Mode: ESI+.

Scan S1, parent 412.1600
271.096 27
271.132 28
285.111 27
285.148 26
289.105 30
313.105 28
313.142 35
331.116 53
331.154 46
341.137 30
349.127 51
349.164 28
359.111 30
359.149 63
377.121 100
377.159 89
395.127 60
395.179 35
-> C19H26NO9+; most likely C19H22O9 as [M+NH4]+. No structure assigned. Elutes at 4.5 min.
Peaks:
377.121 C19H21O8+ loss of H2O + NH3
359.111 C19H19O7+ loss of 2 H2O + NH3
349.127 C18H21O7+ loss of CH5NO2
331.116 C18H19O6+ loss of CH7NO3
313.105 C18H17O5+ loss of CH9NO4
289.105 C16H17O5+
285.148 C18H21O3+
285.111 C17H17O4+
271.132 C17H19O3+
271.096 C16H15O4+

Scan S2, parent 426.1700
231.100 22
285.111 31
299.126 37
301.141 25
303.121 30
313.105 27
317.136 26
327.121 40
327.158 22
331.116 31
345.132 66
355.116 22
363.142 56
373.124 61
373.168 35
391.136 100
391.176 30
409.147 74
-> Unknown. Elutes at 4.5 min.

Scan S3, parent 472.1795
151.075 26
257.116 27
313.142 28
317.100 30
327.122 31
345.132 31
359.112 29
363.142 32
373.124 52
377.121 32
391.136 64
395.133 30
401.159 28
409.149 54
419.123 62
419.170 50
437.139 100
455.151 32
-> C21H30NO11+; most likely C21H26O11 as [M+NH4]+. No structure assigned. Elutes at 4.6 min.
Peaks:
409.149 C20H25O9+ loss of CH5NO2
395.133 C19H23O9+ loss of C2H7NO2
391.136 C20H23O8+ loss of CH7NO3
377.121 C19H21O8+ loss of C2H9NO3
363.142 C19H23O7+
359.112 C19H19O7+
345.132 C19H21O6+
327.122 C19H19O5+
313.142 C19H21O4+
257.116 C16H17O3+
151.075 C9H11O2+

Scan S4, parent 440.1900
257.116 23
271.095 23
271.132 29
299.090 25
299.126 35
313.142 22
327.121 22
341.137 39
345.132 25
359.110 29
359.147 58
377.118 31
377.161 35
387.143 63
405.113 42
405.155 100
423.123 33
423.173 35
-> C21H30NO9+; most likely C21H26O9 as [M+NH4]+. No structure assigned. Elutes at 4.6 min.
Peaks:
387.143 C21H23O7+ loss of 2 H2O + NH3
359.147 C20H23O6+ loss of CH7NO3
359.110 C19H19O7+ loss of C2H11NO2
345.132 C19H21O6+ loss of C2H9NO3
341.137 C20H21O5+ loss of CH9NO4
327.121 C19H19O5+
313.142 C19H21O4+
299.126 C18H19O4+
271.132 C17H19O3+
257.116 C16H17O3+

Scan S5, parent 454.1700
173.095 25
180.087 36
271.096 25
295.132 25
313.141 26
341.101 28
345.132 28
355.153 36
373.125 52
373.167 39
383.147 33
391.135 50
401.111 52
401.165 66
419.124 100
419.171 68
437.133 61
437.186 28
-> Ion formula probably C21H28NO10+. Elutes at 4.6 min.
Peaks:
401.165 C18H27NO9+•
345.132 C19H21O6+
341.101 C19H17O6+
313.141 C19H21O4+
295.132 C19H19O3+
271.096 C16H15O4+
180.087 C6H14NO5+
173.095 C12H13O+

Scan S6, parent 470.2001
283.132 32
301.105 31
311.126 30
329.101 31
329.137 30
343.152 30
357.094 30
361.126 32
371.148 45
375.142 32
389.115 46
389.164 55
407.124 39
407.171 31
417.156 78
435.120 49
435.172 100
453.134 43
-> C22H32NO10+; most likely C22H28O10 as [M+NH4]+. No structure assigned. Elutes at 4.6 min.
Peaks:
375.142 C20H23O7+ loss of C2H9NO3
371.148 C21H23O6+ loss of CH9NO4
361.126 C19H21O7+
357.094 C19H17O7+
343.152 C20H23O5+
329.137 C19H21O5+
311.126 C19H19O4+

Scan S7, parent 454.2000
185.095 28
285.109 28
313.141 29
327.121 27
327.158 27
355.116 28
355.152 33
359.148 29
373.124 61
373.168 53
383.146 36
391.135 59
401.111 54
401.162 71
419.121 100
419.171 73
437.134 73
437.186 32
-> Likely metal adduct ion. Elutes at 4.6 min.

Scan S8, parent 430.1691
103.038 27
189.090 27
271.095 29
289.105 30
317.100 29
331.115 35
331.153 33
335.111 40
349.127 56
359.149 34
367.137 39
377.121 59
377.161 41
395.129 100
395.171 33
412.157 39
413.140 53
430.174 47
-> Ion formula C19H28NO10+; adduct and structure open. Elutes at 4.6 min.
Peaks:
430.174 C19H28NO10+ precursor
412.157 C19H26NO9+ loss of H2O
377.121 C19H21O8+ loss of 2 H2O + NH3
367.137 C18H23O8+ loss of CH5NO2
349.127 C18H21O7+ loss of CH7NO3
335.111 C17H19O7+ loss of C2H9NO3
331.115 C18H19O6+ loss of CH9NO4
317.100 C17H17O6+
289.105 C16H17O5+
271.095 C16H15O4+
189.090 C12H13O2+
103.038 C4H7O3+

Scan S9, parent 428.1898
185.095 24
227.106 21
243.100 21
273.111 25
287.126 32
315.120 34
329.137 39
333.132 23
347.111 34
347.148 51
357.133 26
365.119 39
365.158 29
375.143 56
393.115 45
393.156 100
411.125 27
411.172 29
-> C20H30NO9+; most likely C20H26O9 as [M+NH4]+. No structure assigned. Elutes at 4.6 min.
Peaks:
375.143 C20H23O7+ loss of 2 H2O + NH3
365.158 C19H25O7+ loss of CH5NO2
357.133 C20H21O6+ loss of H9NO3
347.148 C19H23O6+ loss of CH7NO3
347.111 C18H19O7+ loss of C2H11NO2
333.132 C18H21O6+ loss of C2H9NO3
329.137 C19H21O5+ loss of CH9NO4
287.126 C17H19O4+
227.106 C15H15O2+
185.095 C13H13O+

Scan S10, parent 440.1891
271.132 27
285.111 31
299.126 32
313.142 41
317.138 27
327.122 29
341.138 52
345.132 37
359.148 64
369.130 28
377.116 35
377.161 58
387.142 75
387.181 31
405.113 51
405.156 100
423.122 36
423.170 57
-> C21H30NO9+; most likely C21H26O9 as [M+NH4]+. No structure assigned. Elutes at 4.7 min.
Peaks:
387.142 C21H23O7+ loss of 2 H2O + NH3
359.148 C20H23O6+ loss of CH7NO3
345.132 C19H21O6+ loss of C2H9NO3
341.138 C20H21O5+ loss of CH9NO4
327.122 C19H19O5+
317.138 C18H21O5+
313.142 C19H21O4+
299.126 C18H19O4+
271.132 C17H19O3+

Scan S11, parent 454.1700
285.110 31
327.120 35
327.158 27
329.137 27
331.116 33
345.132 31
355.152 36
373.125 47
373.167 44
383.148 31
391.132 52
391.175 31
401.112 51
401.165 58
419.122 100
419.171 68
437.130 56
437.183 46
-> Ion formula probably C21H28NO10+. Elutes at 4.7 min.

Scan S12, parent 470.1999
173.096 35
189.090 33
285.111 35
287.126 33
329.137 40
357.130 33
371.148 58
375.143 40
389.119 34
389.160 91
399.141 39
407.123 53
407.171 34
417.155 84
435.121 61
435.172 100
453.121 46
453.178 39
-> C22H32NO10+; most likely C22H28O10 as [M+NH4]+. No structure assigned. This scan alone may not settle the call. Elutes at 4.7 min.
Peaks:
399.141 C22H23O7+ loss of H9NO3
375.143 C20H23O7+ loss of C2H9NO3
371.148 C21H23O6+ loss of CH9NO4
357.130 C20H21O6+
329.137 C19H21O5+
287.126 C17H19O4+
189.090 C12H13O2+
173.096 C12H13O+

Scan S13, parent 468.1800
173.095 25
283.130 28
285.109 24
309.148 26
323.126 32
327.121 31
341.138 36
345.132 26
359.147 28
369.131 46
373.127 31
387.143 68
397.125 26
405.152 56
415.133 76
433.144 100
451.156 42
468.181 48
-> Losses from the precursor: H2O + NH3 to 433.144. Elutes at 4.7 min.

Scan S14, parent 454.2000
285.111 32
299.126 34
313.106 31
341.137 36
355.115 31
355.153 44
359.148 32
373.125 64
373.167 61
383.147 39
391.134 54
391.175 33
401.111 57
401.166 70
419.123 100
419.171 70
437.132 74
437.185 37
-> Likely metal adduct ion. Elutes at 4.7 min.

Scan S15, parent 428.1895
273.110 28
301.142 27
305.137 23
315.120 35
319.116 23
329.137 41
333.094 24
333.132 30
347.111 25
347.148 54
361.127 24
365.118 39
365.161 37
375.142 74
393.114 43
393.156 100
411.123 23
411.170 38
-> C20H30NO9+; most likely C20H26O9 as [M+NH4]+. No structure assigned. Elutes at 4.7 min.
Peaks:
375.142 C20H23O7+ loss of 2 H2O + NH3
361.127 C19H21O7+ loss of CH9NO2
347.148 C19H23O6+ loss of CH7NO3
347.111 C18H19O7+ loss of C2H11NO2
333.132 C18H21O6+ loss of C2H9NO3
329.137 C19H21O5+ loss of CH9NO4
319.116 C17H19O6+
315.120 C18H19O5+
305.137 C17H21O5+
301.142 C18H21O4+

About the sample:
Source given for the study: environmental samples
Instrument: Q Exactive
Run details: method: C18 reverse phase, positive mode, Q Exactive; extract: solid phase extraction (PPL), methanol; material: soil dissolved organic matter; setting: Amazon rain-forest soil
Project: Soil DOM
